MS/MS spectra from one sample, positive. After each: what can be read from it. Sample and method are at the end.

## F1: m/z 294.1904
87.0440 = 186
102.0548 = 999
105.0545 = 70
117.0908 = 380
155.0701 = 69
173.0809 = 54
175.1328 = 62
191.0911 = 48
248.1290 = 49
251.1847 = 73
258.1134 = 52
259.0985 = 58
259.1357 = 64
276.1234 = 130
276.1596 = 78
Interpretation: By mass alone: 117.0908 C6H13O2+, 105.0545 C4H9O3+, 102.0548 C4H8NO2+, 87.0440 C4H7O2+. Candidate ion formulas, none certain: C13H28NO6+ 0.31. Observed at 289 s.

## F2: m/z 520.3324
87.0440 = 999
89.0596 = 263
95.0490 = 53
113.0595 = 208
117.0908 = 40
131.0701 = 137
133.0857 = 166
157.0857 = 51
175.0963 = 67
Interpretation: Likely undecaethylene glycol, OCCOCCOCCOCCOCCOCCOCCOCCOCCOCCOCCO (C22H46O12, [M+NH4]+). Class: Organooxygen compounds. Observed at 293 s.
Ranked candidates for C22H46O12 [M+NH4]+: 71% undecaethylene glycol, OCCOCCOCCOCCOCCOCCOCCOCCOCCOCCOCCO; 29% not listed
Annotated peaks: 87.0440 C4H7O2+; 89.0596 C4H9O2+; 95.0490 C6H7O+; 113.0595 C6H9O2+; 117.0908 C6H13O2+; 131.0701 C6H11O3+; 157.0857 C8H13O3+; 175.0963 C8H15O4+

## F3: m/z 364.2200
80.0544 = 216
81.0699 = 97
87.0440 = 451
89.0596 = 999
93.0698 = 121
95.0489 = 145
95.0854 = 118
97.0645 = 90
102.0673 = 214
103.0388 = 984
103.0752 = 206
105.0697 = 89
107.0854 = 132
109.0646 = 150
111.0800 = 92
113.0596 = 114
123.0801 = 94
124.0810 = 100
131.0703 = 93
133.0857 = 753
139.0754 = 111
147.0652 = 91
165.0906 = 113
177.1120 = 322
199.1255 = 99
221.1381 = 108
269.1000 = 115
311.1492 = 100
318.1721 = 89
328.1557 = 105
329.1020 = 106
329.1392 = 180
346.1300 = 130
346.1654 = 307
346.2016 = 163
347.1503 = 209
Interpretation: By mass alone: 147.0652 C6H11O4+, 139.0754 C8H11O2+, 131.0703 C6H11O3+, 123.0801 C8H11O+, 113.0596 C6H9O2+, 111.0800 C7H11O+, 109.0646 C7H9O+, 107.0854 C8H11+, 105.0697 C8H9+, 103.0752 C5H11O2+, 103.0388 C4H7O3+, 97.0645 C6H9O+, 95.0854 C7H11+, 95.0489 C6H7O+, 93.0698 C7H9+, 89.0596 C4H9O2+, 87.0440 C4H7O2+, 81.0699 C6H9+. Often a marker: 89.0596 (polyethylene glycol unit); isomers are possible. Observed at 296 s.
